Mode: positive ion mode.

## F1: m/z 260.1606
86.0954 999 C5H12N+ loss of C6H10N2O4
84.0796 410 C5H10N+ loss of C6H12N2O4
132.1017 304 C6H14NO2+ loss of C5H8N2O2
129.1015 287 C6H13N2O+ loss of C5H9NO3
143.1179 260 C7H15N2O+ loss of C4H7NO3
130.0505 253 C5H8NO3+ loss of C6H14N2O
130.0865 224 C6H12NO2+ loss of C5H10N2O2
84.0435 215 C4H6NO+ loss of C7H16N2O3
148.0607 192 C5H10NO4+ loss of C6H12N2
102.0543 108 C4H8NO2+ loss of C7H14N2O2
200.1305 101
116.0694 97 C5H10NO2+ loss of C6H12N2O2
147.1150 95
175.1162 88
136.0379 83
136.0738 82
200.0929 79
152.0681 76
-> Likely formula C11H21N3O4 ([M+H]+, ion C11H22N3O4+). Class: Carboxylic acids and derivatives. Estimated probability 0.79. Eluted at 1.1 min.
Ranked candidates for C11H21N3O4 [M+H]+: leucyl-glutamine, CC(C)CC(N)C(=O)NC(CCC(N)=O)C(=O)O: 8% | Gly-Ala-Ile, CCC(C)C(NC(=O)C(C)NC(=O)CN)C(=O)O: 5% | Gly-Ile-Ala, CCC(C)C(NC(=O)CN)C(=O)NC(C)C(=O)O: 3% | none of these: 84%

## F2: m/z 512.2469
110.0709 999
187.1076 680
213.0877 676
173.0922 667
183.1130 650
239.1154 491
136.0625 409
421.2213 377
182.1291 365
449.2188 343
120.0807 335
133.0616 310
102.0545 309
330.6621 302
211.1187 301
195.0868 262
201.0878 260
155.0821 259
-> By mass alone: 120.0807 C8H10N+, 102.0545 C4H8NO2+. Commonly read as 120.0807 (phenylalanine immonium), though other structures fit. Eluted at 3.2 min.

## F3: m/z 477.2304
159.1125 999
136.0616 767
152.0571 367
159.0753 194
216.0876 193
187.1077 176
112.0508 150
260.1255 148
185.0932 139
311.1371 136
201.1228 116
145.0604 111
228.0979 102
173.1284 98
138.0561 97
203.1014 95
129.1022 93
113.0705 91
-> By mass alone: 159.0753 C6H11N2O3+, 145.0604 C5H9N2O3+, 129.1022 C6H13N2O+, 113.0705 C5H9N2O+. Eluted at 2.1 min.

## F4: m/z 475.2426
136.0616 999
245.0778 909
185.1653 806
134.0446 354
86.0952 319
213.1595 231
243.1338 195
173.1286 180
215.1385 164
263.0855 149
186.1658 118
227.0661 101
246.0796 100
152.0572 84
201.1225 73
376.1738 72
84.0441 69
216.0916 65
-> By mass alone: 86.0952 C5H12N+, 84.0441 C4H6NO+. Commonly read as 86.0952 (leucine or isoleucine immonium), though other structures fit. Eluted at 2.9 min.

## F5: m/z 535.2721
285.1206 999
267.1105 957
187.1450 931
171.0771 354
215.1394 313 C10H19N2O3+
398.2060 308
303.1301 292 C11H19N4O6+
184.0724 279 C9H12O4+•
388.2169 279
352.1983 226
153.0665 221
257.1257 220
380.1947 216 C19H28N2O6+•
268.1118 212
86.0967 200 C5H12N+
286.1244 196
143.0816 186 C6H11N2O2+
115.0493 176 C4H7N2O2+
-> Tentative composition C21H39N6O10+. Estimated probability 0.56. Eluted at 2.3 min.

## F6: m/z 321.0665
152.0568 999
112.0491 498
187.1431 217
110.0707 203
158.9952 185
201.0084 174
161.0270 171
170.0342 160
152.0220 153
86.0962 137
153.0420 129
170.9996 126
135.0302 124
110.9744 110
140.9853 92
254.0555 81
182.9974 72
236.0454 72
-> By mass alone: 110.0707 C5H8N3+, 86.0962 C5H12N+. Commonly read as 110.0707 (histidine immonium), though other structures fit. Eluted at 1.2 min.

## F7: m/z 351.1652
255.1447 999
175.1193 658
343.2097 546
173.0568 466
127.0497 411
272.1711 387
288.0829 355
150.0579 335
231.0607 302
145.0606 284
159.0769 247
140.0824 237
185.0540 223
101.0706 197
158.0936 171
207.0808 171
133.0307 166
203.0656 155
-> By mass alone: 127.0497 C5H7N2O2+, 101.0706 C4H9N2O+. Eluted at 1.1 min.

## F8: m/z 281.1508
136.0758 999 C8H10NO+ loss of C6H11NO3
165.0536 451 C9H9O3+ loss of C5H12N2O
123.0445 181 C7H7O2+ loss of C7H14N2O2
182.0789 163
173.1312 154 C13H17+ loss of CH4N2O4
147.0438 149 C9H7O2+ loss of C5H14N2O2
84.0806 115 C5H10N+ loss of C9H11NO4
119.0508 113
120.0813 110 C8H10N+ loss of C6H11NO4
86.0946 91
130.0852 78 C6H12NO2+ loss of C8H9NO2
95.0482 73 C6H7O+ loss of C8H14N2O3
110.0697 72
147.1136 71
91.0545 43 C7H7+ loss of C7H14N2O4
166.0562 42
129.1010 42 C6H13N2O+ loss of C8H8O3
153.0392 42
-> Likely formula C14H20N2O4 ([M+H]+, ion C14H21N2O4+). Estimated probability 0.95. Eluted at 2.3 min.
Ranked candidates for C14H20N2O4 [M+H]+: Val-Tyr, CC(C)C(N)C(=O)NC(Cc1ccc(O)cc1)C(=O)O: 30% | CCCC(N)C(=O)NC(Cc1ccc(O)cc1)C(=O)O: 4% | none of these: 66%

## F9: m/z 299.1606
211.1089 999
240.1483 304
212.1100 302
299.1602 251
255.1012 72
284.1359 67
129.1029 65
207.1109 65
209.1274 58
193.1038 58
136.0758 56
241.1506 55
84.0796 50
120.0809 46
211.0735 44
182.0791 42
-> Composition C14H23N2O5+; not identified further. Another ion of the same compound would help confirm this. Eluted at 2.3 min.

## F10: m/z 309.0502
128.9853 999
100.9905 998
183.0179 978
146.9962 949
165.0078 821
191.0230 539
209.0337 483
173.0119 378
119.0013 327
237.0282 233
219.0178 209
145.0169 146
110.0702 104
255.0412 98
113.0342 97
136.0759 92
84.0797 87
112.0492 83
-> Reads as calcium adduct ion (CaC9H17O9+). Estimated probability 0.72. Eluted at 0.8 min.

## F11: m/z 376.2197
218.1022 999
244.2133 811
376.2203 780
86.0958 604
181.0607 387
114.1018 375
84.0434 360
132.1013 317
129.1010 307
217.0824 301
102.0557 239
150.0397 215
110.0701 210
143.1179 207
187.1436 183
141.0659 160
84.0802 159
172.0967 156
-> Tentative formulas, best first: C15H30N5O6+ (score 0.08, explains 88%). By mass alone: 172.0967 C8H14NO3+, 143.1179 C7H15N2O+, 114.1018 C5H12N3+, 110.0701 C5H8N3+, 86.0958 C5H12N+, 84.0802 C5H10N+, 84.0434 C4H6NO+. Commonly read as 110.0701 (histidine immonium), 86.0958 (leucine or isoleucine immonium), 84.0802 (lysine or pipecolate immonium), though other structures fit. Eluted at 3.2 min.

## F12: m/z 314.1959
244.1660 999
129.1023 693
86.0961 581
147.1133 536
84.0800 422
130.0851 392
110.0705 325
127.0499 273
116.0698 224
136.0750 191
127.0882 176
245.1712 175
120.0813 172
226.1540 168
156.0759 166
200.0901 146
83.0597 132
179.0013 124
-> By mass alone: 129.1023 C6H13N2O+, 120.0813 C8H10N+, 116.0698 C5H10NO2+, 110.0705 C5H8N3+, 86.0961 C5H12N+, 84.0800 C5H10N+, 83.0597 C4H7N2+. Commonly read as 120.0813 (phenylalanine immonium), 110.0705 (histidine immonium), 86.0961 (leucine or isoleucine immonium), though other structures fit. Eluted at 3.2 min.

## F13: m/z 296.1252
136.0752 999 C8H10NO+ loss of C5H8N2O4
216.0663 443
198.0539 429 C12H8NO2+ loss of CH10N2O3
165.0549 426 C9H9O3+ loss of C4H9N3O2
107.0484 385 C7H7O+ loss of C6H11N3O4
123.0443 311 C7H7O2+ loss of C6H11N3O3
119.0480 288 C8H7O+ loss of C5H11N3O4
85.0386 194 C3H5N2O+
147.0444 186 C9H7O2+ loss of C4H11N3O3
146.0597 126 C9H8NO+ loss of C4H10N2O4
110.0700 121 C5H8N3+ loss of C8H10O5
191.0814 110 C10H11N2O2+ loss of C3H7NO3
129.1021 105 C6H13N2O+ loss of C7H5NO4
84.0796 105 C5H10N+
188.0709 96 C11H10NO2+ loss of C2H8N2O3
91.0527 82
130.0859 80 C6H12NO2+ loss of C7H6N2O3
137.0796 80
-> Tentatively Asparaginyl-Tyrosine, NC(=O)CC(N)C(=O)NC(Cc1ccc(O)cc1)C(=O)O or a related isomer (C13H17N3O5, [M+H]+). Estimated probability 0.55. Eluted at 1.4 min.
Ranked candidates for C13H17N3O5 [M+H]+: Asparaginyl-Tyrosine, NC(=O)CC(N)C(=O)NC(Cc1ccc(O)cc1)C(=O)O: 55% | none of these: 45%

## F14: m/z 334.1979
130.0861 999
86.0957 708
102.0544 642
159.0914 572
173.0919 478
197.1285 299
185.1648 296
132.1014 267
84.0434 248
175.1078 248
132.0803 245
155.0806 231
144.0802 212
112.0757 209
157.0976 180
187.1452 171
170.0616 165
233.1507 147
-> Tentative formulas, best first: C14H28N3O6+ (score 0.34, explains 93%). By mass alone: 159.0914 C10H11N2+, 132.0803 C9H10N+, 130.0861 C6H12NO2+, 112.0757 C6H10NO+, 102.0544 C4H8NO2+, 86.0957 C5H12N+, 84.0434 C4H6NO+. Commonly read as 159.0914 (tryptophan immonium), 86.0957 (leucine or isoleucine immonium), 84.0434 (glutamate or glutamine fragment), though other structures fit. Eluted at 3.2 min.

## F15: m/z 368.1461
120.0802 999 C8H10N+
207.1128 685 C11H15N2O2+ loss of C5H7NO5
162.0915 314 C10H12NO+
144.0810 125 C10H10N+
121.0838 93
208.1153 74
87.0545 48 C3H7N2O+
163.0920 45
190.0912 43
177.1027 42 C10H13N2O+ loss of C6H9NO6
110.0702 39
136.0718 33
-> [M+H]+ of C16H21N3O7; probably Ser-Phe-Asp, NC(CO)C(=O)NC(Cc1ccccc1)C(=O)NC(CC(=O)O)C(=O)O or a near isomer. Estimated probability 0.73. Eluted at 2.6 min.
Ranked candidates for C16H21N3O7 [M+H]+: Ser-Phe-Asp, NC(CO)C(=O)NC(Cc1ccccc1)C(=O)NC(CC(=O)O)C(=O)O: 73% | Phe-Ser-Asp, NC(Cc1ccccc1)C(=O)NC(CO)C(=O)NC(CC(=O)O)C(=O)O: 3% | none of these: 24%

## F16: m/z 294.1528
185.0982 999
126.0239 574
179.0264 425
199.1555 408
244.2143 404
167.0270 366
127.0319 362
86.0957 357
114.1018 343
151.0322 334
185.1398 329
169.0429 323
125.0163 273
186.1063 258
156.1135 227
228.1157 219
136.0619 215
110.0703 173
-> By mass alone: 114.1018 C5H12N3+, 110.0703 C5H8N3+, 86.0957 C5H12N+. Commonly read as 110.0703 (histidine immonium), 86.0957 (leucine or isoleucine immonium), though other structures fit. Eluted at 3.1 min.

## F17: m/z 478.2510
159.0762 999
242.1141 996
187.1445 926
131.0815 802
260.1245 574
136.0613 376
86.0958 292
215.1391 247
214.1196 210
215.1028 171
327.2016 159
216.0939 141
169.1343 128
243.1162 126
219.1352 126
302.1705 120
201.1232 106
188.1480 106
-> By mass alone: 86.0958 C5H12N+. Commonly read as 86.0958 (leucine or isoleucine immonium), though other structures fit. Eluted at 2.4 min.

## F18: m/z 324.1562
120.0796 999 C8H10N+
176.1079 178
136.0616 138
110.0697 130
152.0569 103 C7H8N2O2+•
191.1187 80
221.1269 72 C12H17N2O2+ loss of C3H5NO3
177.0912 64 C11H13O2+ loss of C4H9N3O3
129.1029 56
186.0943 56
102.0547 47 C4H8NO2+
159.0778 45
-> [M+H]+ of C15H21N3O5; probably Phe-Ala-Ser, CC(NC(=O)C(N)Cc1ccccc1)C(=O)NC(CO)C(=O)O or a near isomer. Estimated probability 0.73. Eluted at 2.0 min.
Ranked candidates for C15H21N3O5 [M+H]+: Phe-Ala-Ser, CC(NC(=O)C(N)Cc1ccccc1)C(=O)NC(CO)C(=O)O: 31% | Ala-Phe-Ser, CC(N)C(=O)NC(Cc1ccccc1)C(=O)NC(CO)C(=O)O: 18% | Phe-Ser-Ala, CC(NC(=O)C(CO)NC(=O)C(N)Cc1ccccc1)C(=O)O: 15% | none of these: 36%

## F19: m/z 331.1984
186.1239 999 C8H16N3O2+ loss of C6H11NO3
127.0863 679 C6H11N2O+
141.1022 583 C7H13N2O+ loss of C7H14N2O4
169.0974 502 C8H13N2O2+ loss of C6H14N2O3
86.0954 429 C5H12N+
154.0970 251 C7H12N3O+ loss of C7H15NO4
155.0827 245
152.0698 235 C8H10NO2+ loss of C6H17N3O3
124.0745 170 C7H10NO+
227.1380 131 C11H19N2O3+ loss of C3H8N2O2
129.1017 130 C6H13N2O+
118.0874 126
84.0437 125 C4H6NO+
98.0221 125
110.0693 119
251.1397 118 C13H19N2O3+ loss of CH8N2O2
83.0606 117 C4H7N2+
203.1419 106 C12H17N3+•
-> Tentatively Asn-Val-Val, CC(C)C(NC(=O)C(NC(=O)C(N)CC(N)=O)C(C)C)C(=O)O or a related isomer (C14H26N4O5, [M+H]+). Estimated probability 0.61. Eluted at 3.0 min.
Ranked candidates for C14H26N4O5 [M+H]+: Asn-Val-Val, CC(C)C(NC(=O)C(NC(=O)C(N)CC(N)=O)C(C)C)C(=O)O: 61% | none of these: 39%

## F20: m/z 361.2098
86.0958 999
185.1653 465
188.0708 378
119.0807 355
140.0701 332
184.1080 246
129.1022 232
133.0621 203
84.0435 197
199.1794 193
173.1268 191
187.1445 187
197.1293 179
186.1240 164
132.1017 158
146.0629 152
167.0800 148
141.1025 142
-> By mass alone: 141.1025 C7H13N2O+, 132.1017 C6H14NO2+, 129.1022 C6H13N2O+, 119.0807 C4H11N2O2+, 86.0958 C5H12N+, 84.0435 C4H6NO+. Commonly read as 86.0958 (leucine or isoleucine immonium), 84.0435 (glutamate or glutamine fragment), though other structures fit. Eluted at 3.1 min.

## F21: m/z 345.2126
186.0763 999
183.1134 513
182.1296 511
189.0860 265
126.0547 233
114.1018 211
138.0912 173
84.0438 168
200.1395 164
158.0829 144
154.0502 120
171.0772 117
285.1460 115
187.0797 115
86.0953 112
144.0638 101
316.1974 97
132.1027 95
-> By mass alone: 154.0502 C7H8NO3+, 138.0912 C8H12NO+, 114.1018 C5H12N3+, 86.0953 C5H12N+, 84.0438 C4H6NO+. Commonly read as 84.0438 (glutamate or glutamine fragment), though other structures fit. Eluted at 3.0 min.

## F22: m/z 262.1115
123.0795 999 C8H11O+ loss of C3H9NO3S
95.0847 378 C7H11+ loss of C4H9NO4S
120.0805 340 C8H10N+ loss of C3H10O4S
173.0631 260 C8H13O2S+ loss of C3H7NO2
84.0796 167 C5H10N+ loss of C6H10O4S
86.0959 141 C5H12N+ loss of C6H8O4S
124.0830 140
95.0486 131 C6H7O+ loss of C5H13NO3S
141.0907 123 C8H13O2+ loss of C3H7NO2S
103.0528 95
110.0705 85
93.0708 77
105.0006 76 C3H5O2S+ loss of C8H15NO2
83.0477 69
91.0531 61 C7H7+ loss of C4H13NO4S
129.1007 61
84.0434 52 C4H6NO+ loss of C7H14O3S
174.0673 50
-> Tentative composition C11H20NO4S+. Estimated probability 0.88. Eluted at 2.8 min.

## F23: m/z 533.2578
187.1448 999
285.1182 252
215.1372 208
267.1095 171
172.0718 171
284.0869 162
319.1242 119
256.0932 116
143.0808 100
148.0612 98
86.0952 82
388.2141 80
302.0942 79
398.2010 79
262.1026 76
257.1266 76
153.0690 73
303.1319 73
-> By mass alone: 143.0808 C6H11N2O2+, 86.0952 C5H12N+. Eluted at 2.3 min.

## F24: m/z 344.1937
186.0767 999
344.1935 422 precursor
114.1022 266 C5H12N3+
158.0821 134
285.1447 104 C13H21N2O5+ loss of CH5N3
187.0791 87
86.0955 61 C5H12N+
316.1991 60
98.0593 59 C5H8NO+
182.1301 57
183.1129 53 C9H15N2O2+ loss of C5H11N3O3
126.0552 45 C6H8NO2+
302.1711 44 C13H24N3O5+ loss of CH2N2
327.1683 40
168.0649 39
189.0880 37
84.0434 36
138.0911 35
-> Likely formula C14H25N5O5 ([M+H]+, ion C14H26N5O5+). Estimated probability 0.85. Eluted at 3.0 min.
Ranked candidates for C14H25N5O5 [M+H]+: CC(C)C(NC(=O)C1OC1C(=O)O)C(=O)NCCCCNC(=N)N (in silico): 23% | none of these: 77%

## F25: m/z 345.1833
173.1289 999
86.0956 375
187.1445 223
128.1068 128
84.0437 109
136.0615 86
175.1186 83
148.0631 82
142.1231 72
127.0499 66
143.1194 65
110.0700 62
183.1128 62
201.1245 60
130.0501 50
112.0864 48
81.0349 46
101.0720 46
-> By mass alone: 142.1231 C8H16NO+, 130.0501 C5H8NO3+, 128.1068 C7H14NO+, 127.0499 C5H7N2O2+, 86.0956 C5H12N+, 84.0437 C4H6NO+. Commonly read as 86.0956 (leucine or isoleucine immonium), though other structures fit. Eluted at 1.8 min.

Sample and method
Organism or sample type: Kyphosus hawaiiensis
Mass spectrometer: maXis
Preparation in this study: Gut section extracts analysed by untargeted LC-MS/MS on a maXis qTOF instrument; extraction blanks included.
Run details: treatment: wild diet; setting: wild-caught; material: gut (foregut or midgut)
Title: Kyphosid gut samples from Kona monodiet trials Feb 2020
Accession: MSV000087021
